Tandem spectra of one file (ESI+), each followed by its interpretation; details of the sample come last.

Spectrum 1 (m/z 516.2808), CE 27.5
over 50% at m/z 214.180 [C12H24NO2+].
10 to 50% at m/z 116.107 [C6H14NO+].
up to 10% at m/z 55.055 71.086 [C5H11+] 83.050 101.060 111.044 [C6H7O2+] 196.170 [C12H22NO+] 226.144 516.281 [C25H42NO10+ precursor].
Assignment: Tentative composition C25H42NO10+. Estimated probability 0.76.

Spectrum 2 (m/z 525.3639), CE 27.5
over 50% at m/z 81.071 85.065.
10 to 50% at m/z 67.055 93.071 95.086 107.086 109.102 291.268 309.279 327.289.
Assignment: Candidate ion formulas, none certain: C26H53O10+, score 0.74. The first would be C26H52O10 as [M+H]+. If C26H53O10+: assigned ions: 327.289 C20H39O3+, 109.102 C8H13+, 107.086 C8H11+, 95.086 C7H11+, 93.071 C7H9+, 85.065 C5H9O+, 81.071 C6H9+, 67.055 C5H7+.

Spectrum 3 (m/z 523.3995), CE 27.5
over 50% at m/z 523.399 [C31H55O6+ precursor].
10 to 50% at m/z 57.071 [C4H9+] 67.055 [C5H7+] 71.086 [C5H11+] 81.034 [C5H5O+] 81.071 [C6H9+] 83.086 [C6H11+] 95.086 [C7H11+] 193.123 [C12H17O2+] 211.133 [C12H19O3+].
Assignment: Tentative composition C31H55O6+. Estimated probability 0.81.

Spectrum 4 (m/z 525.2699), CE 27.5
over 50% at m/z 277.216 [C18H29O2+].
10 to 50% at m/z 81.071 [C6H9+] 93.071 [C7H9+] 109.102 [C8H13+] 119.086 [C9H11+] 121.102 [C9H13+] 133.101 [C10H13+] 137.096 [C9H13O+] 175.148 [C13H19+] 259.206 [C18H27O+].
Assignment: Tentative composition C27H41O10+. Estimated probability 0.81.

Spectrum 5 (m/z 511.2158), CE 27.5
over 50% at m/z 511.215 [C23H36NaO11+ precursor].
up to 10% at m/z 91.055 [C7H7+] 93.070 [C7H9+] 105.070 [C8H9+] 261.095 [C9H18NaO7+] 379.137 [C17H24NaO8+ (C6H12O3 lost)] 394.159 449.216 [C22H34NaO8+ (CH2O3 lost)] 451.191 467.223.
Assignment: Tentative composition C23H36NaO11+. Estimated probability 0.60.

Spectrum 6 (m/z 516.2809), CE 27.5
over 50% at m/z 214.180 [C12H24NO2+].
10 to 50% at m/z 116.107 [C6H14NO+].
up to 10% at m/z 71.086 [C5H11+] 83.050 [C5H7O+] 98.097 [C6H12N+] 101.060 [C5H9O2+] 111.045 [C6H7O2+] 196.170 [C12H22NO+] 226.144 [C12H20NO3+] 516.281 [C25H42NO10+ precursor].
Assignment: Tentative composition C25H42NO10+. Estimated probability 0.76.

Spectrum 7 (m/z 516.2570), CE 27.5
over 50% at m/z 184.073 [C5H15NO4P+].
10 to 50% at m/z 86.097 [C5H12N+] 125.000 [C2H6O4P+] 516.260 [C21H43NO11P+ precursor].
up to 10% at m/z 60.082 [C3H10N+] 71.074 98.985 104.108 [C5H14NO+] 412.209 [C17H35NO8P+ (C4H8O3 lost)].
Assignment: Tentatively the lipid PC 13:0;O3 (C21H42NO11P, [M+H]+). Estimated probability 0.71.

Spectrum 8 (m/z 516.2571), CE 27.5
over 50% at m/z 184.073 [C5H15NO4P+].
10 to 50% at m/z 86.097 [C5H12N+] 125.000 [C2H6O4P+] 516.258 [C21H43NO11P+ precursor].
up to 10% at m/z 60.082 [C3H10N+] 71.074 98.985 104.107 412.210 [C17H35NO8P+ (C4H8O3 lost)].
Assignment: Tentatively the lipid PC 13:0;O3 (C21H42NO11P, [M+H]+). Estimated probability 0.71.

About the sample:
Study organism: Calystegia hederacea
Acquired on: Q Exactive
Data set: Reference metabolome of Calystegia hederacea, several tissues, redundant spectra removed
